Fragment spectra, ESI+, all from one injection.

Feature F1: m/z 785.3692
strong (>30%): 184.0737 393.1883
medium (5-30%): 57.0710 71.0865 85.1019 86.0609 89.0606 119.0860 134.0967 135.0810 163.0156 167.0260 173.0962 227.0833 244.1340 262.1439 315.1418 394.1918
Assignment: The ion at 393.1883 would be the monomer if this is a proton-bound dimer. Small ions: 134.0967 C9H12N+, 119.0860 C9H11+, 89.0606 C4H9O2+, 86.0609 C4H8NO+, 85.1019 C6H13+, 71.0865 C5H11+, 57.0710 C4H9+. RT 16.0 min.

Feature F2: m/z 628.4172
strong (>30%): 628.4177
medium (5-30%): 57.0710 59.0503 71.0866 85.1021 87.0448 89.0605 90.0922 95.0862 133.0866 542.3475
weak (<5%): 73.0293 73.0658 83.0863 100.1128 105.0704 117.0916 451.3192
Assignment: Small ions: 105.0704 C8H9+, 100.1128 C6H14N+, 95.0862 C7H11+, 90.0922 C4H12NO+, 89.0605 C4H9O2+, 87.0448 C4H7O2+, 85.1021 C6H13+, 83.0863 C6H11+, 73.0658 C4H9O+, 73.0293 C3H5O2+, 71.0866 C5H11+, 59.0503 C3H7O+, 57.0710 C4H9+. Possible markers: 89.0605 (polyethylene glycol unit). Tentative formulas, best first: C30H63NO10P+ (score 0.13, explains 100%). RT 16.0 min.

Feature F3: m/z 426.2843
strong (>30%): 57.0710 [C4H9+] 71.0864 [C5H11+] 73.0295 [C3H5O2+] 81.0707 [C6H9+] 87.0450 [C4H7O2+] 89.0606 95.0863 [C7H11+] 100.1129 109.1016 [C8H13+] 115.0393 [C5H7O3+] 121.0653 [C8H9O+] 133.0864 165.0912 [C10H13O2+]
medium (5-30%): 69.0708 [C5H9+] 85.1021 [C6H13+] 191.1068 [C12H15O2+] 271.1542 [C14H23O5+] 409.3131
Assignment: Ion formula probably C23H40NO6+. RT 16.1 min.

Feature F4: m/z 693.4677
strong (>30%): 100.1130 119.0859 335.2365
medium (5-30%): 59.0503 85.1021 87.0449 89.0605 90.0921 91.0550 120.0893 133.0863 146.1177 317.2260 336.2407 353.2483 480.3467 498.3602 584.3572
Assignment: Small ions: 119.0859 C9H11+, 100.1130 C6H14N+, 91.0550 C7H7+, 90.0921 C4H12NO+, 89.0605 C4H9O2+, 87.0449 C4H7O2+, 85.1021 C6H13+, 59.0503 C3H7O+. Possible markers: 89.0605 (polyethylene glycol unit). RT 16.1 min.

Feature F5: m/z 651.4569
strong (>30%): 60.0567 89.0606 146.1176 [C7H16NO2+] 319.2428 [C24H31+] 335.2375 [C24H31O+] 337.2524 [C24H33O+] 353.2442 [C19H33N2O4+] 468.3469 [C27H48O6+•] 482.3625 [C28H50O6+•] 484.3416 [C27H48O7+•] 598.4095 [C36H56NO6+ (2 H2O + NH3 lost)]
medium (5-30%): 87.0448 [C4H7O2+] 95.0864 [C7H11+] 133.0866 227.1434 [C16H19O+] 338.2545 483.3667 634.6476
Assignment: Ion C36H63N2O8+, likely [M+NH4]+ of C36H59NO8; structure open. RT 16.1 min.

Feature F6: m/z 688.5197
strong (>30%): 89.0606 [C4H9O2+] 119.0860 [C9H11+]
medium (5-30%): 57.0710 [C4H9+] 71.0865 [C5H11+] 73.0658 [C4H9O+] 85.1020 [C6H13+] 91.0551 [C7H7+] 100.1128 105.0706 [C8H9+] 121.0652 [C8H9O+] 133.0864 [C6H13O3+] 177.1127 [C8H17O4+]
weak (<5%): 59.0503 83.0865 87.0448 [C4H7O2+] 117.0914 [C6H13O2+] 327.1744 555.2880
Assignment: Ion C34H74NO12+, likely [M+NH4]+ of C34H70O12; structure open. RT 16.1 min.
Ranked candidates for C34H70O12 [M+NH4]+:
- CCCCCCCCCCCCOCCOCCOCCOCCOCCOCCOCCOCCOCCOCCOCCO (0.38)
- CCCCCCCOCCOCCOCCOCCOCCOCCOCCOCCOCCOCCOCCOCCCCC (0.15)
- CCCCCCOCCOCCOCCOCCOCCOCCOCCOCCOCCOCCOCCOCCCCCC (0.04)
- CCCCCCCCOCCOCCOCCOCCOCCOCCOCCOCCOCCOCCOCCOCCCC (0.04)
- other (0.39)

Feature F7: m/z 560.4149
strong (>30%): 89.0606 133.0864 186.2220 [C12H28N+]
medium (5-30%): 57.0710 [C4H9+] 71.0865 [C5H11+] 73.0295 [C3H5O2+] 85.1020 [C6H13+] 87.0448 [C4H7O2+] 100.1129 121.0654 [C8H9O+] 165.0913 [C10H13O2+] 177.1120 187.2252 209.1181 [C12H17O3+] 261.2213 [C18H29O+] 305.2466 470.3324 471.3343 [C26H47O7+ (C4H11NO lost)]
Assignment: Ion formula probably C30H58NO8+. RT 16.1 min.

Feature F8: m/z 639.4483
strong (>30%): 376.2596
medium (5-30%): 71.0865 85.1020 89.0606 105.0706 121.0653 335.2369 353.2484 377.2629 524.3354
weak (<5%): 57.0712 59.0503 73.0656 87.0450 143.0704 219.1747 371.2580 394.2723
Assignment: Small ions: 105.0706 C8H9+, 89.0606 C4H9O2+, 85.1020 C6H13+, 71.0865 C5H11+. Possible markers: 89.0606 (polyethylene glycol unit). RT 16.1 min.

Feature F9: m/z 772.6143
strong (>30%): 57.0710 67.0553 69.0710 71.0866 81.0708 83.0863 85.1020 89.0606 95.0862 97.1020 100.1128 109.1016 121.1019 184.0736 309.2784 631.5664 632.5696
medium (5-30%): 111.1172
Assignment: Small ions: 121.1019 C9H13+, 111.1172 C8H15+, 109.1016 C8H13+, 100.1128 C6H14N+, 97.1020 C7H13+, 95.0862 C7H11+, 89.0606 C4H9O2+, 85.1020 C6H13+, 83.0863 C6H11+, 81.0708 C6H9+, 71.0866 C5H11+, 69.0710 C5H9+, 67.0553 C5H7+, 57.0710 C4H9+. Possible markers: 89.0606 (polyethylene glycol unit). RT 16.1 min.

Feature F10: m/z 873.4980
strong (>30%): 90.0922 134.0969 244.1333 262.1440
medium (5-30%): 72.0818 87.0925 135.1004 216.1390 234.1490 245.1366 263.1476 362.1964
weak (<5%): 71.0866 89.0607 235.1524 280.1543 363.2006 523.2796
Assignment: Small ions: 134.0969 C9H12N+, 90.0922 C4H12NO+, 87.0925 C4H11N2+, 72.0818 C4H10N+. RT 16.1 min.

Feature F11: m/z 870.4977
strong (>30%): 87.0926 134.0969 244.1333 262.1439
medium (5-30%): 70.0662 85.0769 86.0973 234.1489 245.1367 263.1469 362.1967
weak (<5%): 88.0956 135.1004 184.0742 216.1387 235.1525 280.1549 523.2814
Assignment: Small ions: 134.0969 C9H12N+, 87.0926 C4H11N2+, 86.0973 C5H12N+, 85.0769 C4H9N2+, 70.0662 C4H8N+. RT 16.1 min.

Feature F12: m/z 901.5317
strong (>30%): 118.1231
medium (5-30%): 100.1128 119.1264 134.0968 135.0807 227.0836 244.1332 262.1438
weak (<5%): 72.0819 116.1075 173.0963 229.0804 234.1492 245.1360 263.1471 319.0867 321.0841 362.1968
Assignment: Small ions: 134.0968 C9H12N+, 118.1231 C6H16NO+, 100.1128 C6H14N+. RT 16.1 min.

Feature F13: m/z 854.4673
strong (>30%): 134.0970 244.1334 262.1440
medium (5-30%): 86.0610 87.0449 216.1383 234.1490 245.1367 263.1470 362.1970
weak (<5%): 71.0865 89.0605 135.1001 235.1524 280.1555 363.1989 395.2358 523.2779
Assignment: Small ions: 134.0970 C9H12N+, 87.0449 C4H7O2+, 86.0610 C4H8NO+. RT 16.1 min.

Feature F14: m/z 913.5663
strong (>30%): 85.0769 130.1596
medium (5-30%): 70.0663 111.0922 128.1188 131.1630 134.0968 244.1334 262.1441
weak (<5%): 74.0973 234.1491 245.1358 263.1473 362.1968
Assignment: Small ions: 134.0968 C9H12N+, 130.1596 C8H20N+, 111.0922 C6H11N2+, 85.0769 C4H9N2+, 70.0663 C4H8N+. RT 16.1 min.

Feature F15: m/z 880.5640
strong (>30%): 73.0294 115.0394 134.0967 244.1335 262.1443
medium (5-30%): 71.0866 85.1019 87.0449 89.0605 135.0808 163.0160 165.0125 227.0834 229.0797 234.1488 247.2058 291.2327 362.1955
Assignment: Small ions: 134.0967 C9H12N+, 115.0394 C5H7O3+, 89.0605 C4H9O2+, 87.0449 C4H7O2+, 85.1019 C6H13+, 73.0294 C3H5O2+, 71.0866 C5H11+. Possible markers: 89.0605 (polyethylene glycol unit). RT 16.1 min.

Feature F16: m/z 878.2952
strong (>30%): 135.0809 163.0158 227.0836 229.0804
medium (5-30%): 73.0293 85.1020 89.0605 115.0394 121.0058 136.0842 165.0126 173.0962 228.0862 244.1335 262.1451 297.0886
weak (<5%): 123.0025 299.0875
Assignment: Small ions: 115.0394 C5H7O3+, 89.0605 C4H9O2+, 85.1020 C6H13+, 73.0293 C3H5O2+. RT 16.2 min.

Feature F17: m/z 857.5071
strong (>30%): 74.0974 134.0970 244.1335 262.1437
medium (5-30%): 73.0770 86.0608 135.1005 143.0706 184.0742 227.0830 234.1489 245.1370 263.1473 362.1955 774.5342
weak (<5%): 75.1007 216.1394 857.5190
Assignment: Small ions: 134.0970 C9H12N+, 86.0608 C4H8NO+, 74.0974 C4H12N+, 73.0770 C3H9N2+. RT 16.2 min.

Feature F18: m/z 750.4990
strong (>30%): 73.0294 [C3H5O2+]
medium (5-30%): 57.0710 [C4H9+] 67.0552 [C5H7+] 71.0866 [C5H11+] 81.0708 [C6H9+] 85.1020 [C6H13+] 87.0449 [C4H7O2+] 89.0606 [C4H9O2+] 95.0862 [C7H11+] 115.0394 [C5H7O3+] 120.9666 121.0653 [C8H9O+] 121.1016 [C9H13+] 133.0864 [C6H13O3+] 164.0084 184.0738 [C9H12O4+•] 247.2057 [C17H27O+] 291.2320 [C19H31O2+]
Assignment: Ion C38H72NO13+, likely [M+NH4]+ of C38H68O13; structure open. A better scan would help confirm this. RT 16.2 min.
Ranked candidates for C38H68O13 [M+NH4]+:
- CCCCCCCCCc1ccc(OCCOCCOCCOCCOCCOCCOCCOCCOCCOCCOCCC(=O)O)cc1 (0.09)
- CCCCCCCCCc1ccc(OCCOCCOCCOCCOCCOCCOCCOCCOCCOCCOCC(=O)OC)cc1 (0.07)
- CCCCCCCCCc1ccc(OCCOCCOCCOCCOCCOCCOCCOCCOCCOCCOCCOC=O)cc1 (in silico) (0.07)
- other (0.77)

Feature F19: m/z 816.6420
strong (>30%): 184.0738 [C5H15NO4P+]
medium (5-30%): 86.0974 [C5H12N+] 134.0969 [C9H12N+] 185.0774 244.1331 262.1440 [C15H20NO3+]
weak (<5%): 57.0710 71.0866 85.1022 86.0607 89.0606 120.9665 164.0085 234.1490 245.1366 263.1464 309.2797 362.1960
Assignment: Probably PC 38:1, C46H90NO8P, as [M+H]+. RT 16.2 min.

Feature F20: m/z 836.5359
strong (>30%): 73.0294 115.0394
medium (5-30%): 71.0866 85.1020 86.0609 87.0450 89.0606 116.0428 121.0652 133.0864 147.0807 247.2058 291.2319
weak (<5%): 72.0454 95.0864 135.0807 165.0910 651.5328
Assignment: Small ions: 115.0394 C5H7O3+, 89.0606 C4H9O2+, 87.0450 C4H7O2+, 86.0609 C4H8NO+, 85.1020 C6H13+, 73.0294 C3H5O2+, 71.0866 C5H11+. Possible markers: 89.0606 (polyethylene glycol unit). RT 16.2 min.

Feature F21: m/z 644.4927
strong (>30%): 89.0606 [C4H9O2+] 133.0864 [C6H13O3+]
medium (5-30%): 57.0710 [C4H9+] 59.0503 [C3H7O+] 71.0865 [C5H11+] 73.0658 [C4H9O+] 85.1020 [C6H13+] 87.0450 [C4H7O2+] 105.0703 [C8H9+] 117.0914 [C6H13O2+] 177.1126 [C8H17O4+]
weak (<5%): 69.0708 90.0639 97.1020 99.1177 [C7H15+] 113.1328 115.0758 555.3646
Assignment: [M+NH4]+ of C32H66O11; a weak lead is CCCCCCCCCCCCOCCOCCOCCOCCOCCOCCOCCOCCOCCOCCO or something close to it. RT 16.2 min.
Ranked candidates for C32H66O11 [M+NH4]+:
- CCCCCCCCCCCCOCCOCCOCCOCCOCCOCCOCCOCCOCCOCCO (0.53)
- other (0.47)

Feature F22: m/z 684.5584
strong (>30%): 57.0710 [C4H9+] 59.0503 [C3H7O+] 71.0865 [C5H11+] 85.1020 [C6H13+] 89.0606 117.0913 [C6H13O2+]
medium (5-30%): 69.0708 [C5H9+] 73.0658 [C4H9O+] 87.0447 [C4H7O2+] 97.1020 [C7H13+] 99.1175 [C7H15+] 111.1174 [C8H15+] 113.1328 [C8H17+] 119.0859 [C9H11+] 121.0653 [C8H9O+] 133.0866 227.1999 596.3917
Assignment: Ion C36H78NO10+, likely [M+NH4]+ of C36H74O10; structure open. RT 16.2 min.
Ranked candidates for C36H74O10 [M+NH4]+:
- CCCCCCCCCCCCOCC(C)OCC(C)OCC(C)OCC(C)OCC(C)OCC(C)OCCOCCOCCO (0.23)
- CCCCCCCCCCCCCCCCCCOCCOCCOCCOCCOCCOCCOCCOCCOCCO (0.06)
- CCCCCCCCCCCCCCOCC(C)OCC(C)OCC(C)OCC(C)OCCOCCOCCOCCOCCO (0.04)
- other (0.67)

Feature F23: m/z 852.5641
strong (>30%): 87.0449 [C4H7O2+]
medium (5-30%): 71.0865 [C5H11+] 85.1020 [C6H13+] 86.0609 89.0605 [C4H9O2+] 134.0970 244.1330 [C15H18NO2+] 247.2057 [C17H27O+] 262.1437 [C15H20NO3+] 291.2326 [C19H31O2+] 850.6779
weak (<5%): 88.0481 131.0708 [C6H11O3+] 133.0862 [C6H13O3+] 147.0805 234.1487
Assignment: Ion C43H82NO15+, likely [M+NH4]+ of C43H78O15; structure open. A better scan would help confirm this. RT 16.2 min.
Ranked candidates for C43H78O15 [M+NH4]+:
- CCCCCCCCCc1ccc(OCCOCCOCCOCCOCCOCCOCCOCCOCCOCCOCCOCCOCCOC(C)=O)cc1 (in silico) (0.15)
- CCCCCCCCCc1ccc(OCCOCCOCCOCCOCCOCCOCCOCCOCCOCCOCCOCCOCCC(=O)OC)cc1 (0.03)
- other (0.82)

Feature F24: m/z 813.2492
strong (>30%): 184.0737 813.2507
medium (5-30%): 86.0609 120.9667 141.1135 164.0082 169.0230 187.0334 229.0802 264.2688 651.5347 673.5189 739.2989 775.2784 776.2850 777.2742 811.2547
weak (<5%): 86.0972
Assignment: Mass differences fit HCl to 777.2742. Small ions: 141.1135 C6H13N4+, 86.0609 C4H8NO+. RT 16.2 min.

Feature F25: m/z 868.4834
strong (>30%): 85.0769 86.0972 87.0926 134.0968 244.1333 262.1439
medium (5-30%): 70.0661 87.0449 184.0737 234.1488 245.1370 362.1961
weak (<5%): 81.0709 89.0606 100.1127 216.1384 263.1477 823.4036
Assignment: Small ions: 134.0968 C9H12N+, 87.0926 C4H11N2+, 87.0449 C4H7O2+, 86.0972 C5H12N+, 85.0769 C4H9N2+, 70.0661 C4H8N+. RT 16.2 min.

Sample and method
Species: Fusarium fujikuroi
Acquired on: Q Exactive
Run details: medium: high-nitrogen ICI medium (60 mM NH4NO3); treatment: conditioned medium of R. solanacearum ΔrmyA mutant (no ralsolamycin); material: culture extract
Study: Fusarium
Repository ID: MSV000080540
